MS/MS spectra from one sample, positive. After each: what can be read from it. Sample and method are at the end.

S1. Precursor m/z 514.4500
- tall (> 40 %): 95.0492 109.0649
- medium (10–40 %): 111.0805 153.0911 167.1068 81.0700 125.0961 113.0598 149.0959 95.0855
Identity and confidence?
Fragments with one fitting formula: 95.0855 C7H11+, 81.0700 C6H9+. No confident formula. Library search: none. Elutes at 364 s.

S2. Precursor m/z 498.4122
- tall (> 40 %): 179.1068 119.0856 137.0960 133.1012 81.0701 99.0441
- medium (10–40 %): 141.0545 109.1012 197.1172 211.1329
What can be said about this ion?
Tentative composition C29H56NO5+. Another ion of the same compound would help confirm this. Confidence 0.68. Elutes at 348 s.
Assigned peaks: 81.0701 C6H9+; 99.0441 C5H7O2+; 109.1012 C8H13+; 119.0856 C9H11+; 133.1012 C10H13+; 137.0960 C9H13O+; 141.0545 C7H9O3+; 179.1068 C11H15O2+; 197.1172 C11H17O3+; 211.1329 C12H19O3+

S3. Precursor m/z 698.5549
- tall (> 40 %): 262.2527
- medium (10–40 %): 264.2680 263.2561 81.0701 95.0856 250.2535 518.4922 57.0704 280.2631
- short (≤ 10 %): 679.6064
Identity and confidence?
Tentatively the lipid HexCer 34:2;O2 (C40H75NO8, [M+H]+). Confidence 0.66. Elutes at 352 s.
Assigned peaks: 57.0704 C4H9+; 81.0701 C6H9+; 95.0856 C7H11+; 250.2535 C17H32N+; 262.2527 C18H32N+; 264.2680 C18H34N+; 280.2631 C18H34NO+; 518.4922 C34H64NO2+

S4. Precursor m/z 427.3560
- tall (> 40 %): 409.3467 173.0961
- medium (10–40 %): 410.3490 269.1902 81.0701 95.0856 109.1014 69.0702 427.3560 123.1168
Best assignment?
Likely formula C29H46O2 ([M+H]+, ion C29H47O2+). Likely class: Steroids and steroid derivatives. Confidence 0.86. Elutes at 356 s.
Assigned peaks: 69.0702 C5H9+; 81.0701 C6H9+; 95.0856 C7H11+; 109.1014 C8H13+; 123.1168 C9H15+; 173.0961 C12H13O+; 269.1902 C19H25O+; 409.3467 C29H45O+; 427.3560 precursor

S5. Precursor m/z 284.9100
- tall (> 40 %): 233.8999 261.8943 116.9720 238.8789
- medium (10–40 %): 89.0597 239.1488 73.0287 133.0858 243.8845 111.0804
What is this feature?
Reads as inorganic or metal-containing ion. Confidence 0.80. Elutes at 368 s.

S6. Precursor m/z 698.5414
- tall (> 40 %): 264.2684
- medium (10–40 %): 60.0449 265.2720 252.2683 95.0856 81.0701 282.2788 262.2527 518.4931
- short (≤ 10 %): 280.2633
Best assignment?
Fragments with one fitting formula: 95.0856 C7H11+, 81.0701 C6H9+, 60.0449 C2H6NO+. No confident formula. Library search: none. Elutes at 367 s.

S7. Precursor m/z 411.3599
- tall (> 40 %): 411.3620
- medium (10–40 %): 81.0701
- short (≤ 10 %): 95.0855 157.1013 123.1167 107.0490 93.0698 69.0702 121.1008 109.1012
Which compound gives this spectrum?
Likely formula C29H46O ([M+H]+, ion C29H47O+). Likely class: Steroids and steroid derivatives. Confidence 0.80. Elutes at 365 s.
Assigned peaks: 69.0702 C5H9+; 81.0701 C6H9+; 93.0698 C7H9+; 95.0855 C7H11+; 107.0490 C7H7O+; 109.1012 C8H13+; 121.1008 C9H13+; 123.1167 C9H15+; 157.1013 C12H13+; 411.3620 precursor
Possible structures (probability): Stigmasta-3,5-dien-7-one, CCC(CCC(C)C1CCC2C3C(=O)C=C4C=CCCC4(C)C3CCC12C)C(C)C as [M+H]+: 0.32; CCC(CCC(C)C1CCC2C3C(=O)C=C4CC(O)CCC4(C)C3CCC12C)C(C)C as [M+H-H2O]+: 0.06; Stigmasta-4,6-dien-3-one, CCC(CCC(C)C1CCC2C3C=CC4=CC(=O)CCC4(C)C3CCC12C)C(C)C as [M+H]+: 0.04; other: 0.58

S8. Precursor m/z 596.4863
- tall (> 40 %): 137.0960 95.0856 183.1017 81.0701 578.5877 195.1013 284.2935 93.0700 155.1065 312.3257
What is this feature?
Tentative composition C35H66NO6+. Confidence 0.70. Elutes at 350 s.
Assigned peaks: 81.0701 C6H9+; 93.0700 C7H9+; 95.0856 C7H11+; 137.0960 C9H13O+; 155.1065 C9H15O2+; 183.1017 C10H15O3+; 195.1013 C11H15O3+; 284.2935 C18H38NO+; 312.3257 C20H42NO+

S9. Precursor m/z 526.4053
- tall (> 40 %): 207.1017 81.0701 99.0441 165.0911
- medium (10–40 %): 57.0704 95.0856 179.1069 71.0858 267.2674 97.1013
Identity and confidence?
Fragments with one fitting formula: 97.1013 C7H13+, 95.0856 C7H11+, 81.0701 C6H9+, 71.0858 C5H11+, 57.0704 C4H9+. No confident formula. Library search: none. Elutes at 358 s.

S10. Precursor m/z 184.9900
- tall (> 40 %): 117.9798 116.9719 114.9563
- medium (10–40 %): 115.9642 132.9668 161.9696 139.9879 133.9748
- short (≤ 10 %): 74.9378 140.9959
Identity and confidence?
Reads as inorganic or metal-containing ion. Confidence 0.80. Elutes at 353 s.

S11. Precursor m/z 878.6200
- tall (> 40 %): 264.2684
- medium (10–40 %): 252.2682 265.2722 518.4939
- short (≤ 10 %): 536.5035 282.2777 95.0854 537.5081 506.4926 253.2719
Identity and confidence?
Tentatively the lipid Hex2Cer 34:1;O3 (C46H87NO14, [M+H]+). Confidence 0.72. Elutes at 352 s.
Assigned peaks: 95.0854 C7H11+; 252.2682 C17H34N+; 264.2684 C18H34N+; 282.2777 C18H36NO+; 506.4926 C33H64NO2+; 518.4939 C34H64NO2+; 536.5035 C34H66NO3+

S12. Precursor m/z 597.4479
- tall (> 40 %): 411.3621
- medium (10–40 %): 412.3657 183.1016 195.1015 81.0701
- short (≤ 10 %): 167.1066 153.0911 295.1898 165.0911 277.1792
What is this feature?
Fragments with one fitting formula: 81.0701 C6H9+. No confident formula. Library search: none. Elutes at 365 s.

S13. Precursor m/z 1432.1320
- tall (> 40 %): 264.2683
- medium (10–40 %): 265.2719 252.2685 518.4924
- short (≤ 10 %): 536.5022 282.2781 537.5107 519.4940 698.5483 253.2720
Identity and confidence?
Tentative composition C80H155N2O18+. Confidence 0.54. Elutes at 365 s.
Assigned peaks: 252.2685 C17H34N+; 264.2683 C18H34N+; 282.2781 C18H36NO+; 518.4924 C34H64NO2+

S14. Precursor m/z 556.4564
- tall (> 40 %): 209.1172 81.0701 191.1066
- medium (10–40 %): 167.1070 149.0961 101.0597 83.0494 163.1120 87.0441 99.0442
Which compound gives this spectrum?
Likely formula C32H58O6 ([M+NH4]+, ion C32H62NO6+). Confidence 0.83. Elutes at 354 s.
Assigned peaks: 81.0701 C6H9+; 83.0494 C5H7O+; 87.0441 C4H7O2+; 99.0442 C5H7O2+; 101.0597 C5H9O2+; 149.0961 C10H13O+; 163.1120 C11H15O+; 167.1070 C10H15O2+; 191.1066 C12H15O2+; 209.1172 C12H17O3+

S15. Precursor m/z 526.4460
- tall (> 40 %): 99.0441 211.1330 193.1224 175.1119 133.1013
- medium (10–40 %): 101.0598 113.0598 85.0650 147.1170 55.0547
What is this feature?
Tentative formulas, best first: C31H60NO5+ 0.76. Under C31H60NO5+: main product ions: 211.1330 C12H19O3+, 193.1224 C12H17O2+, 175.1119 C12H15O+, 147.1170 C11H15+, 133.1013 C10H13+, 113.0598 C6H9O2+, 101.0598 C5H9O2+, 99.0441 C5H7O2+, 85.0650 C5H9O+, 55.0547 C4H7+. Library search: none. Elutes at 362 s.

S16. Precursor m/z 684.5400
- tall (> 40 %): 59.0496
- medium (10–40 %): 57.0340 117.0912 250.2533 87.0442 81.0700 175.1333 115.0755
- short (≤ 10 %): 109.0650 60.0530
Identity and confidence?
Tentative composition C39H74NO8+. Another ion of the same compound would help confirm this. Confidence 0.71. Elutes at 354 s.
Assigned peaks: 57.0340 C3H5O+; 59.0496 C3H7O+; 81.0700 C6H9+; 87.0442 C4H7O2+; 109.0650 C7H9O+; 115.0755 C6H11O2+; 117.0912 C6H13O2+; 175.1333 C9H19O3+; 250.2533 C17H32N+

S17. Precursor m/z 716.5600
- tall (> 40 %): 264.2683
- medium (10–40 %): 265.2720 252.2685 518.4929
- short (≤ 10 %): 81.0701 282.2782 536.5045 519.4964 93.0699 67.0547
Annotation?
Likely the lipid HexCer 34:1;O3 (C40H77NO9, [M+H]+). Confidence 0.73. Elutes at 361 s.
Assigned peaks: 67.0547 C5H7+; 81.0701 C6H9+; 93.0699 C7H9+; 252.2685 C17H34N+; 264.2683 C18H34N+; 282.2782 C18H36NO+; 518.4929 C34H64NO2+; 536.5045 C34H66NO3+

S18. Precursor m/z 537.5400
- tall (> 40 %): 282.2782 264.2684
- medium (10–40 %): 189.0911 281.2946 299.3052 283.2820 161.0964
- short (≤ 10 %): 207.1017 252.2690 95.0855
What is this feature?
Tentative composition C34H69N2O2+. Confidence 0.63. Elutes at 361 s.
Assigned peaks: 95.0855 C7H11+; 161.0964 C11H13O+; 252.2690 C17H34N+; 264.2684 C18H34N+; 281.2946 C18H37N2+; 282.2782 C18H36NO+; 299.3052 C18H39N2O+
Possible structures for C34H68N2O2 [M+H]+ (probability): N-[2-(hexadecanoylamino)ethyl]hexadecanamide, CCCCCCCCCCCCCCCC(=O)NCCNC(=O)CCCCCCCCCCCCCCC: 0.33; N-(2-aminoethyl)-N-hexadecanoylhexadecanamide, CCCCCCCCCCCCCCCC(=O)N(CCN)C(=O)CCCCCCCCCCCCCCC: 0.04; other: 0.63

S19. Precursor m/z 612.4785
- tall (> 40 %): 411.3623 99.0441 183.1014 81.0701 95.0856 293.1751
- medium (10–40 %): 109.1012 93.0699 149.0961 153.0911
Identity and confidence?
Ion formula C35H66NO7+; adduct and structure open. Likely class: Fatty Acyls. Confidence 0.94. Elutes at 350 s.
Assigned peaks: 81.0701 C6H9+; 93.0699 C7H9+; 95.0856 C7H11+; 99.0441 C5H7O2+; 109.1012 C8H13+; 149.0961 C10H13O+; 153.0911 C9H13O2+; 183.1014 C10H15O3+; 293.1751 C17H25O4+

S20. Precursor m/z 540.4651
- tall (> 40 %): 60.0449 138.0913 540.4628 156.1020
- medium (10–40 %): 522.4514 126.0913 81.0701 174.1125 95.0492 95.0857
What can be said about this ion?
Tentative composition C32H62NO5+. Another ion of the same compound would help confirm this. Confidence 0.53. Elutes at 351 s.
Assigned peaks: 81.0701 C6H9+; 95.0492 C6H7O+; 95.0857 C7H11+; 156.1020 C8H14NO2+; 174.1125 C8H16NO3+; 522.4514 C32H60NO4+; 540.4628 precursor

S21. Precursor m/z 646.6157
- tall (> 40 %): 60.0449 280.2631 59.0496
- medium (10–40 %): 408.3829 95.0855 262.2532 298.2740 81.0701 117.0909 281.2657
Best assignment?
Tentatively the lipid Cer 42:2;O3 (C42H81NO4, [M+H-H2O]+). Confidence 0.53. Elutes at 366 s.
Assigned peaks: 59.0496 C3H7O+; 60.0449 C2H6NO+; 81.0701 C6H9+; 95.0855 C7H11+; 117.0909 C6H13O2+; 262.2532 C18H32N+; 280.2631 C18H34NO+; 298.2740 C18H36NO2+; 408.3829 C26H50NO2+

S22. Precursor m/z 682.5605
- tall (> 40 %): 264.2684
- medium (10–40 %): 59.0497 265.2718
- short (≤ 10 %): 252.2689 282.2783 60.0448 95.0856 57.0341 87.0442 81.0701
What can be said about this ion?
Tentative formulas, best first: C40H76NO7+ 0.57. Top candidate: [M+H]+ of C40H75NO7. Under C40H76NO7+: peaks explained: 282.2783 C18H36NO+, 264.2684 C18H34N+, 252.2689 C17H34N+, 95.0856 C7H11+, 87.0442 C4H7O2+, 81.0701 C6H9+, 60.0448 C2H6NO+, 59.0497 C3H7O+, 57.0341 C3H5O+. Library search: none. Elutes at 372 s.

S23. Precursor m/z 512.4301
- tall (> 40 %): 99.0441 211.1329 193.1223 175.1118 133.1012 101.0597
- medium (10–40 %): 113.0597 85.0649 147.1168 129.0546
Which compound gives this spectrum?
Likely formula C30H54O5 ([M+NH4]+, ion C30H58NO5+). Confidence 0.77. Elutes at 353 s.
Assigned peaks: 85.0649 C5H9O+; 99.0441 C5H7O2+; 101.0597 C5H9O2+; 113.0597 C6H9O2+; 129.0546 C6H9O3+; 133.1012 C10H13+; 147.1168 C11H15+; 175.1118 C12H15O+; 193.1223 C12H17O2+; 211.1329 C12H19O3+

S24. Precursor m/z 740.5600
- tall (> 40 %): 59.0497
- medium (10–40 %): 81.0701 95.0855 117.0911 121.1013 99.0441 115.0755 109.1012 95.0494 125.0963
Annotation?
Likely the lipid HexCer 34:0;O3 (C40H79NO9, [M+Na]+). Another ion of the same compound would help confirm this. Confidence 0.82. Elutes at 359 s.
Assigned peaks: 59.0497 C3H7O+; 81.0701 C6H9+; 95.0494 C6H7O+; 95.0855 C7H11+; 99.0441 C5H7O2+; 109.1012 C8H13+; 115.0755 C6H11O2+; 117.0911 C6H13O2+; 121.1013 C9H13+; 125.0963 C8H13O+

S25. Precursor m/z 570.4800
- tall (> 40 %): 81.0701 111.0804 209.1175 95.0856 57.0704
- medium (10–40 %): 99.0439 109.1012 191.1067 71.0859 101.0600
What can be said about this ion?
Fragments with one fitting formula: 109.1012 C8H13+, 95.0856 C7H11+, 81.0701 C6H9+, 71.0859 C5H11+, 57.0704 C4H9+. No confident formula. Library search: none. Elutes at 362 s.

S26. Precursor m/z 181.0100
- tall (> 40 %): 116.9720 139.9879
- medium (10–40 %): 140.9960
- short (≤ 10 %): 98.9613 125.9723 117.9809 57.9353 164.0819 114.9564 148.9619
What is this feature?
Reads as inorganic or metal-containing ion. This scan alone may not settle the call. Confidence 0.78. Elutes at 356 s.

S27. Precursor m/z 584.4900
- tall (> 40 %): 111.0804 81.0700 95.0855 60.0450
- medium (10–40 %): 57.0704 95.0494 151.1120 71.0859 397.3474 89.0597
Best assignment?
Fragments with one fitting formula: 95.0855 C7H11+, 89.0597 C4H9O2+, 81.0700 C6H9+, 71.0859 C5H11+, 60.0450 C2H6NO+, 57.0704 C4H9+. No confident formula. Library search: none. Elutes at 356 s.

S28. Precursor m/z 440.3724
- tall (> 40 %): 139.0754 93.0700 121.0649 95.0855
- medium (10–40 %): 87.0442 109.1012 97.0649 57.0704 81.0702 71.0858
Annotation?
Tentative formulas, best first: C26H50NO4+ 0.81. Top candidate: [M+H]+ of C26H49NO4. Under C26H50NO4+: assigned ions: 139.0754 C8H11O2+, 121.0649 C8H9O+, 109.1012 C8H13+, 97.0649 C6H9O+, 95.0855 C7H11+, 93.0700 C7H9+, 87.0442 C4H7O2+, 81.0702 C6H9+, 71.0858 C5H11+, 57.0704 C4H9+. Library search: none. Elutes at 355 s.

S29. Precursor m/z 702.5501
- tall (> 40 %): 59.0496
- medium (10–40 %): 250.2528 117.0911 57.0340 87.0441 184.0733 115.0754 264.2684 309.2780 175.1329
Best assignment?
Likely the lipid HexCer 33:1;O3 (C39H75NO9, [M+H]+). This scan alone may not settle the call. Confidence 0.87. Elutes at 355 s.
Assigned peaks: 57.0340 C3H5O+; 59.0496 C3H7O+; 87.0441 C4H7O2+; 115.0754 C6H11O2+; 117.0911 C6H13O2+; 175.1329 C9H19O3+; 184.0733 C9H12O4+•; 250.2528 C17H32N+; 264.2684 C18H34N+; 309.2780 C20H37O2+

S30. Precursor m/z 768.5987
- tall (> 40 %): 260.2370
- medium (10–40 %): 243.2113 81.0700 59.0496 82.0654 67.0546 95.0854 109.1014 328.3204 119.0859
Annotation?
Tentatively the lipid HexCer 38:3;O3 (C44H81NO9, [M+H]+). Confidence 0.85. Elutes at 353 s.
Assigned peaks: 59.0496 C3H7O+; 67.0546 C5H7+; 81.0700 C6H9+; 82.0654 C5H8N+; 95.0854 C7H11+; 109.1014 C8H13+; 119.0859 C9H11+; 243.2113 C18H27+; 260.2370 C18H30N+; 328.3204 C20H42NO2+

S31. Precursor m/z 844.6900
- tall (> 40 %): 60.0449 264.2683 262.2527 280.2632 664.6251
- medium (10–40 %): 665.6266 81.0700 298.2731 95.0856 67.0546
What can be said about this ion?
Likely the lipid HexCer 42:1;O4 (C48H93NO10, [M+H]+). Confidence 0.71. Elutes at 354 s.
Assigned peaks: 60.0449 C2H6NO+; 67.0546 C5H7+; 81.0700 C6H9+; 95.0856 C7H11+; 262.2527 C18H32N+; 264.2683 C18H34N+; 280.2632 C18H34NO+; 298.2731 C18H36NO2+; 664.6251 C42H82NO4+

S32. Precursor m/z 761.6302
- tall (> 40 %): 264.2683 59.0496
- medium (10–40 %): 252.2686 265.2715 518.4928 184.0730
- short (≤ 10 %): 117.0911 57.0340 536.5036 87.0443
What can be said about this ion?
Tentatively the lipid HexCer 36:1;O3 (C42H81NO9, [M+NH4]+). Confidence 0.54. Elutes at 364 s.
Assigned peaks: 57.0340 C3H5O+; 59.0496 C3H7O+; 87.0443 C4H7O2+; 117.0911 C6H13O2+; 184.0730 C9H12O4+•; 252.2686 C17H34N+; 264.2683 C18H34N+; 536.5036 C34H66NO3+

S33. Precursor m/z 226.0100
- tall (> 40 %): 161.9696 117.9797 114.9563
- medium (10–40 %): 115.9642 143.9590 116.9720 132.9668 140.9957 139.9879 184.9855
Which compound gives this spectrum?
Reads as inorganic or metal-containing ion. Confidence 0.80. Elutes at 370 s.

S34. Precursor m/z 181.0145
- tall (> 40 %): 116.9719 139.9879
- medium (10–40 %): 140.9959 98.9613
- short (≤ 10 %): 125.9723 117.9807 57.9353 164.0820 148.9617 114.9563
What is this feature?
Reads as inorganic or metal-containing ion. Confidence 0.80. Elutes at 366 s.

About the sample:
Organism: Homo sapiens
Acquired on: Q Exactive
Sample metadata: extract: ethanol-water (9:1); time: day 1; material: feces; method: C18 reverse phase, positive ESI, Q Exactive
